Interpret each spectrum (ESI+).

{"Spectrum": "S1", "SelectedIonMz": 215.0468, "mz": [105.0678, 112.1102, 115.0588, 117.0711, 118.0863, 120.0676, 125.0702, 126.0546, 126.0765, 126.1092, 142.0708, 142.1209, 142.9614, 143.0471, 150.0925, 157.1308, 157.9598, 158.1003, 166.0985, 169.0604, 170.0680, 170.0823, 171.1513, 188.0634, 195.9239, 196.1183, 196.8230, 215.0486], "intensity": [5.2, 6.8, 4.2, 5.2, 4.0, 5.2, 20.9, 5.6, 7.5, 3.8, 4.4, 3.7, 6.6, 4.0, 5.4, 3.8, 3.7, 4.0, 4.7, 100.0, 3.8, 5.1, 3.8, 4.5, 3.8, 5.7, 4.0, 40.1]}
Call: Small ions: 169.0604 C7H9N2O3+, 126.0546 C6H8NO2+, 125.0702 C6H9N2O+. No confident formula. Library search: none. RT 1.1 min.

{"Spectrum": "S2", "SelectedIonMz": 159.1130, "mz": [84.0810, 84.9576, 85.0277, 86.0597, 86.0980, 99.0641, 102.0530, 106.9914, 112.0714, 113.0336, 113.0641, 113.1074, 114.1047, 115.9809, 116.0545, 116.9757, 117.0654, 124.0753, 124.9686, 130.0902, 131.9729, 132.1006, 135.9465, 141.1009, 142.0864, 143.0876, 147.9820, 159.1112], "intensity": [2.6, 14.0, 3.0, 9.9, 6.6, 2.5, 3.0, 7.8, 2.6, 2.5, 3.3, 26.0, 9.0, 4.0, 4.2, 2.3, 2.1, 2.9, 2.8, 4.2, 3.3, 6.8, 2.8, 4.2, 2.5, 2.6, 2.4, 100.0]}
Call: Composition C7H15N2O2+; not identified further. RT 1.2 min.

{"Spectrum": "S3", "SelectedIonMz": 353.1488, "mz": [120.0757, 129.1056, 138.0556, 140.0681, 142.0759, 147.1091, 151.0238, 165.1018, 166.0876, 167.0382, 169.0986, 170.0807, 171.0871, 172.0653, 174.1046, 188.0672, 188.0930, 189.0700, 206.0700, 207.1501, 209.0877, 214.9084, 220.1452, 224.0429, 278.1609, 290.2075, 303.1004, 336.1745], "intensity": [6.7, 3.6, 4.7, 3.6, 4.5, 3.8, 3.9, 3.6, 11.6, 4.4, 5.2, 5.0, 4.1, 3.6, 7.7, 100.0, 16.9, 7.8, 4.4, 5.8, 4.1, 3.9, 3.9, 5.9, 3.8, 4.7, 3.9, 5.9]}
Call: Composition C20H21N2O4+; not identified further. Much of the strong signal is not assigned to this ion. RT 1.2 min.

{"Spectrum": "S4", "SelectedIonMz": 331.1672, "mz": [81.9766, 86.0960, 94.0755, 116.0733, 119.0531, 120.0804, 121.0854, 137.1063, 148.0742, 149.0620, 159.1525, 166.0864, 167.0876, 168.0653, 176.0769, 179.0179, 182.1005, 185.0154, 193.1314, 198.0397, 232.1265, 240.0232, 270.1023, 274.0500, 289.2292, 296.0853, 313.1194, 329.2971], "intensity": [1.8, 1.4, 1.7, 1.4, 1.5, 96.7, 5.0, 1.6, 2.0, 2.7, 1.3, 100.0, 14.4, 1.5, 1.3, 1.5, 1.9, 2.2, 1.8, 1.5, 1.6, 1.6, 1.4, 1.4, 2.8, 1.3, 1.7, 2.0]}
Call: The ion at 166.0864 would be the monomer if this is a proton-bound dimer. Small ions: 166.0864 C9H12NO2+, 120.0804 C8H10N+. No confident formula. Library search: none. RT 1.3 min.

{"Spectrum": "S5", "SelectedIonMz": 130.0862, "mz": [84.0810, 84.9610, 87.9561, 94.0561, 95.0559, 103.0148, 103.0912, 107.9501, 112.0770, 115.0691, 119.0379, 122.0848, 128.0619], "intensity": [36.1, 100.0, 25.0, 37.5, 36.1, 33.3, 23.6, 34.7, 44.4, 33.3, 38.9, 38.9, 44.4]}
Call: Ion C6H12NO2+, likely [M+H]+ of C6H11NO2; structure open. RT 1.5 min.

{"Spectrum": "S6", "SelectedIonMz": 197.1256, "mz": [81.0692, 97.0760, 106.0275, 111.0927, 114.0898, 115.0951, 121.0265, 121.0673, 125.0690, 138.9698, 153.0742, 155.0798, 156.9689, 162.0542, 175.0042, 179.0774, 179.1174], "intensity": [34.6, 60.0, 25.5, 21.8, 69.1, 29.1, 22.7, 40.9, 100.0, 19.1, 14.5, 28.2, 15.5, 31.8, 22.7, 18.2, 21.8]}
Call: No confident formula. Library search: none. RT 1.5 min.

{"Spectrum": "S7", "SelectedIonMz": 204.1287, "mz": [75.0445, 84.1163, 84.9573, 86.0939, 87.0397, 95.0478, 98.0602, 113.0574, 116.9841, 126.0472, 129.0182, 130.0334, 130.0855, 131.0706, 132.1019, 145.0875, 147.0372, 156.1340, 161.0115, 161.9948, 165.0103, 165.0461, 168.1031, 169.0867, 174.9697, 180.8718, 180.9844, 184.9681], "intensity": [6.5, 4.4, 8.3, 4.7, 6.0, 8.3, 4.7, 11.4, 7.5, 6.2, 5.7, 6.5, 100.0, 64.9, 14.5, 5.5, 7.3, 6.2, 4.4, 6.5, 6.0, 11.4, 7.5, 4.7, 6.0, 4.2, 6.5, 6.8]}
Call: No confident formula. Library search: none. RT 1.6 min.

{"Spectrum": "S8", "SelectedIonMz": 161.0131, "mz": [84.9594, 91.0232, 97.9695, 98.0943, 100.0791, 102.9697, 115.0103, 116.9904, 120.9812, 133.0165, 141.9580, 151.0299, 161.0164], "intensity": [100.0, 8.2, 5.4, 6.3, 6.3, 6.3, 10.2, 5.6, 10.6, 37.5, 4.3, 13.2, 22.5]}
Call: Likely calcium adduct ion: CaC4H9O4+. RT 1.6 min.

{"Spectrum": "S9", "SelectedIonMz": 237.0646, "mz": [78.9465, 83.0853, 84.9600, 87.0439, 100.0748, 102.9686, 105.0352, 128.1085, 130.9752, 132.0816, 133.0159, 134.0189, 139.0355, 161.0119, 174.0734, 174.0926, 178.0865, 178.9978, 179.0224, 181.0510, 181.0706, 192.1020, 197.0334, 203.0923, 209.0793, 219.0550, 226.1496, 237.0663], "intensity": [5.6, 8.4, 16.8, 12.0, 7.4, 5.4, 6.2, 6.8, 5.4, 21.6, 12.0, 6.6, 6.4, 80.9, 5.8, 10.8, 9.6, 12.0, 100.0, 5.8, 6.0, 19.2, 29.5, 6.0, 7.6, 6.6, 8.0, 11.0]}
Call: Ion formula probably C9H14KN2O3+. A better scan would help confirm this. RT 1.7 min.

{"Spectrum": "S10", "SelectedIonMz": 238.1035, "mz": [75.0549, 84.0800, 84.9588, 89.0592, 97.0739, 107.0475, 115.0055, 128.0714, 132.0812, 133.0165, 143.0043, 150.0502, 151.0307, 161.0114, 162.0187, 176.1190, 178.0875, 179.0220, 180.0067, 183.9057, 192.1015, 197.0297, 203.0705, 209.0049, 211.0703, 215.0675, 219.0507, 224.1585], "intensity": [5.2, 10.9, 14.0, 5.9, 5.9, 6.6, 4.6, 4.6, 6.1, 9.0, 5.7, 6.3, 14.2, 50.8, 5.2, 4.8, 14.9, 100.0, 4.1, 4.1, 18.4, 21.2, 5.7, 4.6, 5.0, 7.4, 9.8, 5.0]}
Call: Small ions: 89.0592 C4H9O2+, 84.0800 C5H10N+, 75.0549 C2H7N2O+. No confident formula. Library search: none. RT 1.8 min.

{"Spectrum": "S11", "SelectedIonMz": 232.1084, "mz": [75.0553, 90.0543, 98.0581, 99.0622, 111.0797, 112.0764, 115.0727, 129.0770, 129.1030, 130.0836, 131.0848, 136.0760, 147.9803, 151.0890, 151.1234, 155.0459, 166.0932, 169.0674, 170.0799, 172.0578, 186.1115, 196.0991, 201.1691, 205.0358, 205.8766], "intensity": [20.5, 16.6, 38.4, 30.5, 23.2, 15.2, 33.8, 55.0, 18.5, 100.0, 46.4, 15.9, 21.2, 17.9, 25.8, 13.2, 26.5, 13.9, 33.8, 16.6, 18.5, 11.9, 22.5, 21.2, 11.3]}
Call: Small ions: 90.0543 C3H8NO2+. No confident formula. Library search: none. RT 1.8 min.

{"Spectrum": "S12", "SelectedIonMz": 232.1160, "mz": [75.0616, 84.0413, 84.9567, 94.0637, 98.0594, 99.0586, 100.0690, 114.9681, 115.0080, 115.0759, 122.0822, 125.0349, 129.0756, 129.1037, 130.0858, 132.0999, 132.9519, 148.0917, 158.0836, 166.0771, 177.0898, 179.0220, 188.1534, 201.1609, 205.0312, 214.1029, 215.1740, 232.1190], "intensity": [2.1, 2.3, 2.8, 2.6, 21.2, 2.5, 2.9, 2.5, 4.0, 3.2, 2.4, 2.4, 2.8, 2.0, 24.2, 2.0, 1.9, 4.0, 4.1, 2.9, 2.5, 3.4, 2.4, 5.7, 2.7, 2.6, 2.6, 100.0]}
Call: Small ions: 130.0858 C6H12NO2+, 98.0594 C5H8NO+. No confident formula. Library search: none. RT 1.9 min.

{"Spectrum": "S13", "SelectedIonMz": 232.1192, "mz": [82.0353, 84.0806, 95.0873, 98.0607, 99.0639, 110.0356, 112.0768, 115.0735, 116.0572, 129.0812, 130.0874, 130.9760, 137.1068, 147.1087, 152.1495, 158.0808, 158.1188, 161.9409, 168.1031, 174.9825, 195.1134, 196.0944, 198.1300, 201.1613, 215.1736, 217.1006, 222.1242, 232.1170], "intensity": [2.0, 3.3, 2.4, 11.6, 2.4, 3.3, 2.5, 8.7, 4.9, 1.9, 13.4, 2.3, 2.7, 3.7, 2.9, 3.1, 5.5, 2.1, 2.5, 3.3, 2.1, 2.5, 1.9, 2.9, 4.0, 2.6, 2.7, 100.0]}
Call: Precursor loses H2S to 198.1300, CH2O2 + H2O to 168.1031, C2H2O3 to 158.1188. Small ions: 158.0808 C7H12NO3+, 137.1068 C8H13N2+, 84.0806 C5H10N+. No confident formula. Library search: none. RT 1.9 min.

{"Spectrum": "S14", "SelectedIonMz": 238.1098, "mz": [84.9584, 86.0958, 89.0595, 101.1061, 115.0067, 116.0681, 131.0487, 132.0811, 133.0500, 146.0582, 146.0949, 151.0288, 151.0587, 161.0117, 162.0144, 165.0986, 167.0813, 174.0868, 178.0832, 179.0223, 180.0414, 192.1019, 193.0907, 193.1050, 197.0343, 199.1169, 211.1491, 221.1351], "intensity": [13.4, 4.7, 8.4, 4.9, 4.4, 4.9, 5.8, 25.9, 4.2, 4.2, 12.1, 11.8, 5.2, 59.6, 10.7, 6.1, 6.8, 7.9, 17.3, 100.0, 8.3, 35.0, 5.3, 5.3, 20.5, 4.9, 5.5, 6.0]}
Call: Small ions: 89.0595 C4H9O2+. No confident formula. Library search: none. RT 1.9 min.

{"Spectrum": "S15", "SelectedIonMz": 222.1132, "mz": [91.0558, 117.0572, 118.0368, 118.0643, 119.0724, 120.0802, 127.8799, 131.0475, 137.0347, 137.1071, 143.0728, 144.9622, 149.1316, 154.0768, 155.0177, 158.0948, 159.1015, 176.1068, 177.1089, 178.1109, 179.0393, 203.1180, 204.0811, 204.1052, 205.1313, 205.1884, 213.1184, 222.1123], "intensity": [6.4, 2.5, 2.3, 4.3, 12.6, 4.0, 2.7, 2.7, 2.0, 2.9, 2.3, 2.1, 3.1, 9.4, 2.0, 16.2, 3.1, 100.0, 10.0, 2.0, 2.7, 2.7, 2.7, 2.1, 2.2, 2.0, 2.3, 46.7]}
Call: [M+H]+ of C12H15NO3; best candidate, uncertain: 2-(2-oxopropylamino)-3-phenylpropanoic acid, CC(=O)CNC(Cc1ccccc1)C(=O)O. RT 2.1 min.
Candidates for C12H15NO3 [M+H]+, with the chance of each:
- 2-(2-oxopropylamino)-3-phenylpropanoic acid, CC(=O)CNC(Cc1ccccc1)C(=O)O 0.51
- not listed 0.49
Peaks:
- 222.1123 C12H16NO3+ (precursor)
- 176.1068 C11H14NO+ loss of CH2O2
- 119.0724 C8H9N+•
- 118.0643 C8H8N+ loss of C4H8O3

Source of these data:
Organism: Homo sapiens
Acquired on: maXis
Study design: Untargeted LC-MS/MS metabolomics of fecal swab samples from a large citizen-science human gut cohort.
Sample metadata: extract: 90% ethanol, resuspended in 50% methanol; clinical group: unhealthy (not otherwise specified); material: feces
Data set: AmericanGut3K dataset
